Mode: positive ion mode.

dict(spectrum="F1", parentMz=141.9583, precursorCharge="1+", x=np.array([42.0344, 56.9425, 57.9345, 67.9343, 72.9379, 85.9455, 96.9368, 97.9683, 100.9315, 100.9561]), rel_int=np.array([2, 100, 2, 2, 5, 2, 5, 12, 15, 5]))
Likely inorganic or metal-containing ion. Estimated probability 0.80.

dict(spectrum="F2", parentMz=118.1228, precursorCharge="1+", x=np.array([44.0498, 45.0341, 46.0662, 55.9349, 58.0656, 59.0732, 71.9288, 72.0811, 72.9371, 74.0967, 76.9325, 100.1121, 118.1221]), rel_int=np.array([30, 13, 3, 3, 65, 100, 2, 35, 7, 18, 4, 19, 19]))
Likely N,N-Diethylethanolamine, CCN(CC)CCO (C6H15NO, [M+H]+). Class: Organonitrogen compounds. Estimated probability 0.80.
Peaks: m/z 44.0498 C2H6N+ (loss of C4H10O) | m/z 45.0341 C2H5O+ (loss of C4H11N) | m/z 58.0656 C3H8N+ (loss of C3H8O) | m/z 72.0811 C4H10N+ (loss of C2H6O) | m/z 74.0967 C4H12N+ (loss of C2H4O) | m/z 100.1121 C6H14N+ (loss of H2O) | m/z 118.1221 C6H16NO+ precursor
Structure candidates for C6H15NO [M+H]+, most likely first: 0.80 N,N-Diethylethanolamine, CCN(CC)CCO | 0.20 other

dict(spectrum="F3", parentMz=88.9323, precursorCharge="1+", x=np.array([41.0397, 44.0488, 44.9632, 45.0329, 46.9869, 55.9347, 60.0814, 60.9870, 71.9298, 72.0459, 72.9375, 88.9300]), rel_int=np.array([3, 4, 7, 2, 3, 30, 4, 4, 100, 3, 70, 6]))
Likely inorganic or metal-containing ion. Estimated probability 0.80.

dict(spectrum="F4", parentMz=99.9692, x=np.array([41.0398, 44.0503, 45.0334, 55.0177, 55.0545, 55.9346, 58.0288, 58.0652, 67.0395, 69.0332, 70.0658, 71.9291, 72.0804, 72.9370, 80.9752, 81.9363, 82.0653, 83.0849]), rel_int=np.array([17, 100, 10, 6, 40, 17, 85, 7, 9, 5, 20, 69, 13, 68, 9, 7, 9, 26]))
Not annotated.

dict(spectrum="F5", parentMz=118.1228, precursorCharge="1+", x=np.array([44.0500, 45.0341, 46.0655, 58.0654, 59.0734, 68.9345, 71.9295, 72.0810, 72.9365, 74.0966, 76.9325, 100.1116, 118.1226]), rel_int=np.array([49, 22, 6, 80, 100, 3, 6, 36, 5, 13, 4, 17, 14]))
Likely N,N-Diethylethanolamine, CCN(CC)CCO (C6H15NO, [M+H]+). Class: Organonitrogen compounds. Estimated probability 0.80.
Peaks: m/z 44.0500 C2H6N+ (loss of C4H10O) | m/z 45.0341 C2H5O+ (loss of C4H11N) | m/z 46.0655 C2H8N+ (loss of C4H8O) | m/z 58.0654 C3H8N+ (loss of C3H8O) | m/z 72.0810 C4H10N+ (loss of C2H6O) | m/z 74.0966 C4H12N+ (loss of C2H4O) | m/z 100.1116 C6H14N+ (loss of H2O) | m/z 118.1226 C6H16NO+ precursor
Structure candidates for C6H15NO [M+H]+, most likely first: 0.80 N,N-Diethylethanolamine, CCN(CC)CCO | 0.20 other

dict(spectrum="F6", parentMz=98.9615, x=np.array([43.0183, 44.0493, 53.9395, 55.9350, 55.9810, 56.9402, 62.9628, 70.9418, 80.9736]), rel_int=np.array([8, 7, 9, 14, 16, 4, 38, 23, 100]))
Likely inorganic or metal-containing ion. Estimated probability 0.80.

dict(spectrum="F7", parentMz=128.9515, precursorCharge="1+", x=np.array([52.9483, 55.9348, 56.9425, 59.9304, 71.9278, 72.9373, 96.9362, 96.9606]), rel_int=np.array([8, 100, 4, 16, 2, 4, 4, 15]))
Likely inorganic or metal-containing ion. Estimated probability 0.80.

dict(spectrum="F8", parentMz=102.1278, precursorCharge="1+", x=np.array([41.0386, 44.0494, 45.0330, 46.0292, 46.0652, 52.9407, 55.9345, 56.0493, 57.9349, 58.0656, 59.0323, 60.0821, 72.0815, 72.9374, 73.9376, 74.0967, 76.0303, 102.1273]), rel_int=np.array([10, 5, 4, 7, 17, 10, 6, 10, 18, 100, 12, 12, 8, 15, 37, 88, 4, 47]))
Tentatively Triethylamine, CCN(CC)CC (C6H15N, [M+H]+). Estimated probability 0.60.
Peaks: m/z 41.0386 C3H5+ (loss of C3H11N) | m/z 44.0494 C2H6N+ (loss of C4H10) | m/z 46.0652 C2H8N+ (loss of C4H8) | m/z 58.0656 C3H8N+ (loss of C3H8) | m/z 72.0815 C4H10N+ (loss of C2H6) | m/z 74.0967 C4H12N+ (loss of C2H4) | m/z 102.1273 C6H16N+ precursor
Structure candidates for C6H15N [M+H]+, most likely first: 0.60 Triethylamine, CCN(CC)CC | 0.40 other

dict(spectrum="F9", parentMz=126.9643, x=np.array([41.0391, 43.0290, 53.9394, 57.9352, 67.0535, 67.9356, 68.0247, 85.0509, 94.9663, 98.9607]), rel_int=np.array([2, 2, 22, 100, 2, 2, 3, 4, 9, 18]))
Likely inorganic or metal-containing ion. Estimated probability 0.80.

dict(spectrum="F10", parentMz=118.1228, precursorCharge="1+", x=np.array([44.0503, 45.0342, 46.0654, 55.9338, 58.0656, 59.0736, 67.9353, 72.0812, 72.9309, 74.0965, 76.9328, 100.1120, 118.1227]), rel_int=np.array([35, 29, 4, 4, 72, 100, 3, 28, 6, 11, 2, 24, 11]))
Likely N,N-Diethylethanolamine, CCN(CC)CCO (C6H15NO, [M+H]+). Estimated probability 0.80.
Peaks: m/z 44.0503 C2H6N+ (loss of C4H10O) | m/z 45.0342 C2H5O+ (loss of C4H11N) | m/z 58.0656 C3H8N+ (loss of C3H8O) | m/z 72.0812 C4H10N+ (loss of C2H6O) | m/z 74.0965 C4H12N+ (loss of C2H4O) | m/z 100.1120 C6H14N+ (loss of H2O) | m/z 118.1227 C6H16NO+ precursor
Structure candidates for C6H15NO [M+H]+, most likely first: 0.80 N,N-Diethylethanolamine, CCN(CC)CCO | 0.20 other

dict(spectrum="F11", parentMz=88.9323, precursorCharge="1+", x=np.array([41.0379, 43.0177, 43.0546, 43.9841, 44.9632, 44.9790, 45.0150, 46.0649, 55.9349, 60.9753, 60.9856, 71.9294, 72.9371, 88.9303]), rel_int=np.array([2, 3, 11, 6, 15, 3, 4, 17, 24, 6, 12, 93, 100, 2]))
Likely inorganic or metal-containing ion. Estimated probability 0.80.

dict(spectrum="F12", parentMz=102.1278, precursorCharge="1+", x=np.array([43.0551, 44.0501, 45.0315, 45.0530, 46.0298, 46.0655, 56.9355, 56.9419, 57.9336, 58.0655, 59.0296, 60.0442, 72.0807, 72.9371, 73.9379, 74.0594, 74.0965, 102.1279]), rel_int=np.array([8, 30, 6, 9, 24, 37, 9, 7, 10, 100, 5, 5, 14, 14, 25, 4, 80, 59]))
Likely Triethylamine, CCN(CC)CC (C6H15N, [M+H]+). Estimated probability 0.78.
Peaks: m/z 43.0551 C3H7+ (loss of C3H9N) | m/z 44.0501 C2H6N+ (loss of C4H10) | m/z 46.0655 C2H8N+ (loss of C4H8) | m/z 58.0655 C3H8N+ (loss of C3H8) | m/z 72.0807 C4H10N+ (loss of C2H6) | m/z 74.0965 C4H12N+ (loss of C2H4) | m/z 102.1279 C6H16N+ precursor
Structure candidates for C6H15N [M+H]+, most likely first: 0.78 Triethylamine, CCN(CC)CC | 0.22 other

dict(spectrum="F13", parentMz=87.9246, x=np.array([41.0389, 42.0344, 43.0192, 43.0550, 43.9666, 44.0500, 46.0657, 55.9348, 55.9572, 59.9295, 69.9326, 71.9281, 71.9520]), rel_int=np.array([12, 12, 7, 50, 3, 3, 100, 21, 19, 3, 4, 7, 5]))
Not annotated.

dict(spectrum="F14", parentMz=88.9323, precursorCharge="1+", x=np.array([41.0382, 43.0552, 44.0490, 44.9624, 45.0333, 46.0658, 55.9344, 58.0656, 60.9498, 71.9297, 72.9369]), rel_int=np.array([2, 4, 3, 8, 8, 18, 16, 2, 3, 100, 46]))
Likely inorganic or metal-containing ion. Estimated probability 0.80.

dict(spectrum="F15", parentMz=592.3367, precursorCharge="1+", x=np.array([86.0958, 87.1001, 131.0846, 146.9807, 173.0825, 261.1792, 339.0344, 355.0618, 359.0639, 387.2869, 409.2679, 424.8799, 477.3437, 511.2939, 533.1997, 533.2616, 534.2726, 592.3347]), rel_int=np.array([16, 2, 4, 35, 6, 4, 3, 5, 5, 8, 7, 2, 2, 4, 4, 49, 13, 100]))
Probably LPC 22:5, C30H52NO7P, as [M+Na]+. Estimated probability 0.80.
Peaks: m/z 86.0958 C5H12N+ | m/z 131.0846 C10H11+ | m/z 146.9807 C2H5NaO4P+ | m/z 173.0825 C11H11NO+• | m/z 533.2616 C27H43NaO7P+ (loss of C3H9N) | m/z 534.2726 C27H44NaO7P+• | m/z 592.3347 C30H52NNaO7P+ precursor

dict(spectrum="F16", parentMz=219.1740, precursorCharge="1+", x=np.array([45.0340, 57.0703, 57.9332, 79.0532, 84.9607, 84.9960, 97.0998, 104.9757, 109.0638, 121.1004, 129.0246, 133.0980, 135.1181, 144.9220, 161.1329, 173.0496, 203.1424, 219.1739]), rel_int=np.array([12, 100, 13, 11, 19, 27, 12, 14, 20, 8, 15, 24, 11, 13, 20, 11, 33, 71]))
Ion C15H23O+, likely [M+H]+ of C15H22O; structure open. Estimated probability 0.80.
Peaks: m/z 45.0340 C2H5O+ (loss of C13H18) | m/z 57.0703 C4H9+ (loss of C11H14O) | m/z 79.0532 C6H7+ (loss of C9H16O) | m/z 109.0638 C7H9O+ (loss of C8H14) | m/z 121.1004 C9H13+ (loss of C6H10O) | m/z 161.1329 C12H17+ (loss of C3H6O) | m/z 203.1424 C14H19O+ (loss of CH4) | m/z 219.1739 C15H23O+ precursor

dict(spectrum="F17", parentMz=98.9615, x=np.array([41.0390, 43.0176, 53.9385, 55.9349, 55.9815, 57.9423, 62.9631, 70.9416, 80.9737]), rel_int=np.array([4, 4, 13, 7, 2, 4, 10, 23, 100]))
Likely inorganic or metal-containing ion. Estimated probability 0.80.

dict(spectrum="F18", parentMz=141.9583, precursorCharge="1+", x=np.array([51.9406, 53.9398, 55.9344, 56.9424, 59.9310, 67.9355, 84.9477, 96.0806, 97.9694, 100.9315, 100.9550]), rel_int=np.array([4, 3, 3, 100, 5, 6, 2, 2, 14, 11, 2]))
Likely inorganic or metal-containing ion. Estimated probability 0.80.

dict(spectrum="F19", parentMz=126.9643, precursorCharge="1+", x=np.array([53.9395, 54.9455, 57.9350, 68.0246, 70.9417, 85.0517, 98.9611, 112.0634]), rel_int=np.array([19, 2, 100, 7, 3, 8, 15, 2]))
Likely inorganic or metal-containing ion. Estimated probability 0.80.

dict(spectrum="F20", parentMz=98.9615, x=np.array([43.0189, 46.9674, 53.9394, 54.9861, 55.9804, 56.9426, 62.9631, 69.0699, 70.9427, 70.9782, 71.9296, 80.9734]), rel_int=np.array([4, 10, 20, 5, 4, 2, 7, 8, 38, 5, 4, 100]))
Likely inorganic or metal-containing ion. Estimated probability 0.80.

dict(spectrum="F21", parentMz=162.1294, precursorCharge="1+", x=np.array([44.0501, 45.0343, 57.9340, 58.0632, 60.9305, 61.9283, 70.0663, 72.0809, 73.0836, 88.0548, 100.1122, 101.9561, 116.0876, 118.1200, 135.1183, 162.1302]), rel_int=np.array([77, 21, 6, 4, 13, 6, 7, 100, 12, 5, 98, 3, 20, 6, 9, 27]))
Mass differences fit C2H6O to 116.0876. By mass alone: 100.1122 C6H14N+, 72.0809 C4H10N+, 44.0501 C2H6N+.

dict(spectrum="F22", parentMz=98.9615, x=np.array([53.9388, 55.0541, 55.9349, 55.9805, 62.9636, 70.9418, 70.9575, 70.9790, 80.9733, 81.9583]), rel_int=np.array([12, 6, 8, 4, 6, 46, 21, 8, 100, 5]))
Likely inorganic or metal-containing ion. Estimated probability 0.80.

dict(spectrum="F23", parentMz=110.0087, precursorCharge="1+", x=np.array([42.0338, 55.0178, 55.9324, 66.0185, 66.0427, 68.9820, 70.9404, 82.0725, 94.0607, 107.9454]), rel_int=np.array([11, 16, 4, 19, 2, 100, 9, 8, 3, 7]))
Likely inorganic or metal-containing ion. Estimated probability 0.80.

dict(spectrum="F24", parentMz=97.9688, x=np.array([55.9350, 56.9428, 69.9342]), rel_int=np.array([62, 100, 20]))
Likely inorganic or metal-containing ion. Estimated probability 0.80.

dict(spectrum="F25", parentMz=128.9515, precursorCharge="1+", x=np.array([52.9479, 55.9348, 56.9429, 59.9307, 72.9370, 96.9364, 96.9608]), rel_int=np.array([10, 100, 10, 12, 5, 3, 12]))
Likely inorganic or metal-containing ion. Estimated probability 0.80.

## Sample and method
Sample origin: Homo sapiens
Acquired on: 6545 Q-TOF LC/MS
Study: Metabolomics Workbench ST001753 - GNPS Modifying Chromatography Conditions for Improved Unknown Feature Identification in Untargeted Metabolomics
